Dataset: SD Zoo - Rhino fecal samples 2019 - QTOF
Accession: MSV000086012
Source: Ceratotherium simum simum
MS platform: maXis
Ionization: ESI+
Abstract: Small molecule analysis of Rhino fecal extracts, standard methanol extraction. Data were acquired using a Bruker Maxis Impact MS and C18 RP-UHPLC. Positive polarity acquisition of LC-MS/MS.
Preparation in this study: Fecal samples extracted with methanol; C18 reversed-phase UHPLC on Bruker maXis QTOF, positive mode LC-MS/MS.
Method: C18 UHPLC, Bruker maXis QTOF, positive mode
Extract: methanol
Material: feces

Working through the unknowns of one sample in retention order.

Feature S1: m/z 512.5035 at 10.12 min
strong (>30%): 495.4963 494.4939 [C32H64NO2+ (H2O lost)] 270.2785 [C17H36NO+] 252.2683 [C17H34N+] 242.2488 [C15H32NO+] 123.0418
medium (5-30%): 325.1602 311.1434 284.2966 [C18H38NO+] 271.2816 267.1204 255.1200 253.2733 251.1260 240.2689 [C16H34N+] 237.1105 235.1310 228.2307 [C14H30NO+] 223.0950 211.0938 209.0780 197.0780 195.1003 193.0823 181.0832 179.0680 137.0578 95.0849 [C7H11+]
Result: Ion C32H66NO3+, likely [M+H]+ of C32H65NO3; structure open. Class: Sphingolipids. (p = 0.83)

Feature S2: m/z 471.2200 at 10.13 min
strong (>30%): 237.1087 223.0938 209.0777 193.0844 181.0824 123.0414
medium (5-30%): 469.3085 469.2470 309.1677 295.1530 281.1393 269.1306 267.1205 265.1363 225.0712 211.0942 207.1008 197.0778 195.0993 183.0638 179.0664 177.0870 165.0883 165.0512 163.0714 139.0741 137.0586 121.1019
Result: Losses from the precursor: C6H10O5 to 309.1677. Small ions: 121.1019 C9H13+.

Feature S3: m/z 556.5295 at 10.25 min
strong (>30%): 538.5182 [C34H68NO3+ (H2O lost)] 536.5049 284.2962 [C18H38NO+] 282.2790 [C18H36NO+] 264.2687 [C18H34N+] 252.2686 [C17H34N+]
medium (5-30%): 539.5206 537.5054 520.5086 [C34H66NO2+ (2 H2O lost)] 312.2509 311.1483 300.2892 [C18H38NO2+] 295.1511 270.2796 [C17H36NO+] 267.2316 [C17H31O2+] 266.2833 [C18H36N+] 265.2698 256.2624 [C16H34NO+] 255.1185 237.1082 223.0953 209.0797 195.0994 193.0836 181.0838 137.0587 123.0418 109.1006 [C8H13+]
Result: A weak lead: Cer 34:0;O3, C34H69NO4, [M+H]+. (p = 0.52)

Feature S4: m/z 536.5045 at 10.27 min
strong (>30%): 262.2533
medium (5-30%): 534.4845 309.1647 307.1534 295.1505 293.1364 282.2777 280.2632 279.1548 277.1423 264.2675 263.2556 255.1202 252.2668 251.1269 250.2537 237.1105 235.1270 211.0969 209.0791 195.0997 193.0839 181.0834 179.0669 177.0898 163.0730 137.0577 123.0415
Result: A weak lead: Cer 34:2;O2, C34H65NO3, [M+H]+.

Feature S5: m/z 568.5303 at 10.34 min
strong (>30%): 551.5224 550.5185 [C35H68NO3+ (H2O lost)] 284.2946 [C18H38NO+] 267.2312 [C17H31O2+] 266.2837 [C18H36N+]
medium (5-30%): 566.5606 553.5373 552.5331 534.5219 532.5079 [C35H66NO2+ (2 H2O lost)] 308.2923 298.3112 [C19H40NO+] 295.1534 285.2982 284.2592 [C17H34NO2+] 268.2595 268.2352 267.2880 254.2840 [C17H36N+] 237.1093 235.1294 223.0933 209.0782 197.0791 181.0840 123.0413 109.1022 [C8H13+] 95.0856 [C7H11+]
Result: Ion C35H70NO4+, likely [M+H]+ of C35H69NO4; structure open. Class: Sphingolipids. (p = 0.87)

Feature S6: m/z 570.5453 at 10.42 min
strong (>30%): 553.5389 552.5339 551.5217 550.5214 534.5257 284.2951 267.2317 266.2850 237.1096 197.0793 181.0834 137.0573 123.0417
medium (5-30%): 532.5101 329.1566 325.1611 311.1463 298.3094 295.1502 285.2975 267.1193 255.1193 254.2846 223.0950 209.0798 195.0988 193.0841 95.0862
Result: A weak lead: Cer 35:0;O3, C35H71NO4, [M+H]+.

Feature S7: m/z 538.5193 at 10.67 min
strong (>30%): 521.5134 520.5095 [C34H66NO2+ (H2O lost)] 296.2939 [C19H38NO+] 278.2840 [C19H36N+] 242.2485 [C15H32NO+]
medium (5-30%): 522.5249 502.4995 [C34H64NO+ (2 H2O lost)] 314.3055 [C19H40NO2+] 298.3106 [C19H40NO+] 297.2975 295.1512 293.1377 279.1530 266.2858 [C18H36N+] 264.2694 [C18H34N+] 255.1193 251.1260 243.2532 237.1097 223.0941 221.1169 195.0981 193.0821 181.0831 179.0669 177.0891 137.0572 123.0417
Result: Ion C34H68NO3+, likely [M+H]+ of C34H67NO3; structure open. Class: Sphingolipids. (p = 0.80)

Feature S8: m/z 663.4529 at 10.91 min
strong (>30%): 607.3914 [C38H56O4P+ (C4H8 lost)] 551.3293 [C34H48O4P+] 496.2681 495.2660 [C30H40O4P+] 439.2034 [C26H32O4P+]
medium (5-30%): 663.4565 [C42H64O4P+ precursor] 661.3474 608.3937 553.3333 552.3308 497.2725 440.2077 383.1414 [C22H24O4P+] 379.2812 329.1606 255.1223 237.1077 197.0778 195.1008 137.0574 123.0417
weak (<5%): 209.0783 193.0851 181.0838
Result: [M+H]+ of C42H63O4P, probably Tris(2,4-di-tert-butylphenyl)phosphate, CC(C)(C)c1ccc(OP(=O)(Oc2ccc(C(C)(C)C)cc2C(C)(C)C)Oc2ccc(C(C)(C)C)cc2C(C)(C)C)c(C(C)(C)C)c1. (p = 0.81).
Chance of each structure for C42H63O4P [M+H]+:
- 81% Tris(2,4-di-tert-butylphenyl)phosphate, CC(C)(C)c1ccc(OP(=O)(Oc2ccc(C(C)(C)C)cc2C(C)(C)C)Oc2ccc(C(C)(C)C)cc2C(C)(C)C)c(C(C)(C)C)c1
- 19% other
